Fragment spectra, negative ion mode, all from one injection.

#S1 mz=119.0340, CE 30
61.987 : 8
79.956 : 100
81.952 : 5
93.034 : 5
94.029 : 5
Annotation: Best ion formula, uncertain: C4H7O4-. This scan alone may not settle the call. Some main peaks are unassigned, so the spectrum may be mixed. Retention time: 3.7 min.

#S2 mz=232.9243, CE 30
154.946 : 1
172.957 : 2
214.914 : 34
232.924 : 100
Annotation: Reads as inorganic or metal-containing ion. Retention time: 3.7 min.

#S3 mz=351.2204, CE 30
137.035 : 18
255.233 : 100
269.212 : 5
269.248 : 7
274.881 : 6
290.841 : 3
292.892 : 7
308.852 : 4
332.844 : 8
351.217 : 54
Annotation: Candidate ion formulas, none certain: C20H31O5- 0.10. Retention time: 3.8 min.

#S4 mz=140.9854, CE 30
59.013 : 21 = C2H3O2- (H2O3S lost)
96.959 : 29 = HO4S- (C2H4O lost)
140.985 : 100 = C2H5O5S- (precursor)
Annotation: Best ion formula, uncertain: C2H5O5S-. This scan alone may not settle the call. The spectrum may be mixed. Retention time: 3.8 min.

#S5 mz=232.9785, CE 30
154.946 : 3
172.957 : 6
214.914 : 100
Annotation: Reads as inorganic or metal-containing ion. The spectrum may be mixed. Retention time: 3.8 min.

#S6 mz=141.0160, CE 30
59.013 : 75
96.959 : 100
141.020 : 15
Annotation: Best ion formula, uncertain: C4H6NaO4-. Another ion of the same compound would help confirm this. Retention time: 3.8 min.

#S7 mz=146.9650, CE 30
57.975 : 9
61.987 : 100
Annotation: Reads as inorganic or metal-containing ion. Retention time: 3.8 min.

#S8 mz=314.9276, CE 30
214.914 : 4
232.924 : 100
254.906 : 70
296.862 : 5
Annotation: Reads as inorganic or metal-containing ion. Retention time: 3.8 min.

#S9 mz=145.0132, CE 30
68.062 : 67
87.008 : 69 = C3H3O3- (C2H2O2 lost)
115.003 : 100 = C4H3O4- (CH2O lost)
115.849 : 72
145.014 : 62 = C5H5O5- (precursor)
Annotation: Best ion formula, uncertain: C5H5O5-. This scan alone may not settle the call. The spectrum may be mixed. Retention time: 3.8 min.

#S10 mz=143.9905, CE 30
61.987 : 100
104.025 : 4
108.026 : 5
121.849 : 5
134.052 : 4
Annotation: Reads as inorganic or metal-containing ion. Retention time: 3.8 min.

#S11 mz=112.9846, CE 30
68.995 : 100 = CF3- (CO2 lost)
112.984 : 8 = C2F3O2- (precursor)
Annotation: Likely Trifluoroacetic acid, O=C(O)C(F)(F)F (C2HF3O2, [M-H]-). Likely class: Carboxylic acids and derivatives. This scan alone may not settle the call. Retention time: 3.8 min.
Candidates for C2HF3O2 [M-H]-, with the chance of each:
  Trifluoroacetic acid, O=C(O)C(F)(F)F 0.77
  other 0.23

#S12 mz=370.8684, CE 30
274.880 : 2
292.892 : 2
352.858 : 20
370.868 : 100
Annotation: Reads as inorganic or metal-containing ion. This scan alone may not settle the call. Retention time: 3.8 min.

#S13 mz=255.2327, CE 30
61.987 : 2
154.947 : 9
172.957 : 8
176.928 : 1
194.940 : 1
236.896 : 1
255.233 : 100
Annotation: Best ion formula, uncertain: C16H31O2-. Retention time: 3.8 min.

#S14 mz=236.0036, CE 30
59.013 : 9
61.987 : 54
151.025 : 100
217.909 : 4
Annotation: Candidate ion formulas, none certain: C7H10NO4S2- 0.26. Retention time: 3.8 min.

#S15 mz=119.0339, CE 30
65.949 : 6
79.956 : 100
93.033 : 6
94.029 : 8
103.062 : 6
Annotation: Best ion formula, uncertain: C4H7O4-. This scan alone may not settle the call. Some main peaks are unassigned, so the spectrum may be mixed. Retention time: 3.8 min.

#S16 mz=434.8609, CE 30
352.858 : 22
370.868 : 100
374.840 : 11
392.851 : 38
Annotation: Reads as inorganic or metal-containing ion. Retention time: 3.8 min.

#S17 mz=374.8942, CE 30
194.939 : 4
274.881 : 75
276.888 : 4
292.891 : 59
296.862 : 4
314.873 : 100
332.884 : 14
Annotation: Reads as inorganic or metal-containing ion. Retention time: 3.8 min.

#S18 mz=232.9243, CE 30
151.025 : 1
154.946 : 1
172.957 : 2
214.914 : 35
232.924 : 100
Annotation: Reads as inorganic or metal-containing ion. Retention time: 3.8 min.

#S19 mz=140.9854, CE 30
59.013 : 36 = C2H3O2- (H2O3S lost)
96.959 : 31 = HO4S- (C2H4O lost)
104.121 : 1
140.985 : 100 = C2H5O5S- (precursor)
Annotation: Best ion formula, uncertain: C2H5O5S-. This scan alone may not settle the call. The spectrum may be mixed. Retention time: 3.8 min.

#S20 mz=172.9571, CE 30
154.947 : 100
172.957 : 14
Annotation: Reads as inorganic or metal-containing ion. Retention time: 3.8 min.

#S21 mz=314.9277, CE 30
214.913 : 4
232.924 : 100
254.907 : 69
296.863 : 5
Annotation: Reads as inorganic or metal-containing ion. Retention time: 3.8 min.

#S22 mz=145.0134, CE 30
71.013 : 52 = C3H3O2- (C2H2O3 lost)
85.065 : 38
87.008 : 53 = C3H3O3- (C2H2O2 lost)
101.060 : 36
103.897 : 34
104.050 : 36
115.003 : 61 = C4H3O4- (CH2O lost)
145.014 : 100 = C5H5O5- (precursor)
Annotation: Best ion formula, uncertain: C5H5O5-. The spectrum may be mixed. Retention time: 3.8 min.

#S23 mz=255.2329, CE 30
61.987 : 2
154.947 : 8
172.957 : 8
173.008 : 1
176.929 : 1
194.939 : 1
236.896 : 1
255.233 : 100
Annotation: Best ion formula, uncertain: C16H31O2-. Retention time: 3.8 min.

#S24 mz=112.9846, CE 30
68.995 : 100 = CF3- (CO2 lost)
112.984 : 8 = C2F3O2- (precursor)
Annotation: Likely Trifluoroacetic acid, O=C(O)C(F)(F)F (C2HF3O2, [M-H]-). This scan alone may not settle the call. Retention time: 3.8 min.
Candidates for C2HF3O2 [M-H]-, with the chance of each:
  Trifluoroacetic acid, O=C(O)C(F)(F)F 0.77
  other 0.23

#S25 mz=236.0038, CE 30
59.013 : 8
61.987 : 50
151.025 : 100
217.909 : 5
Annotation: Candidate ion formulas, none certain: C7H10NO4S2- 0.29. Retention time: 3.9 min.

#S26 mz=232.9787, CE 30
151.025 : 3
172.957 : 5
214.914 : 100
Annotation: Reads as inorganic or metal-containing ion. The spectrum may be mixed. Retention time: 3.9 min.

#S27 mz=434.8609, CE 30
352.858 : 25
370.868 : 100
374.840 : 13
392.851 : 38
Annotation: Reads as inorganic or metal-containing ion. Retention time: 3.9 min.

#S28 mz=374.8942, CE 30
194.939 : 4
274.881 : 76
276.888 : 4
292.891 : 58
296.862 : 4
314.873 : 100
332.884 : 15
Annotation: Reads as inorganic or metal-containing ion. Retention time: 3.9 min.

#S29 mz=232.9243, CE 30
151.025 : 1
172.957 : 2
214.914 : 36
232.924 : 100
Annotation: Reads as inorganic or metal-containing ion. Retention time: 3.9 min.

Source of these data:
Source: Mus musculus
Instrument: Thermo Q Exactive HF-X Orbitrap
Extract: acetonitrile/methanol/water 4/4/2
Genotype: wild type
Treatment: fed (control)
Method: HILIC negative mode
Material: Liver
Study: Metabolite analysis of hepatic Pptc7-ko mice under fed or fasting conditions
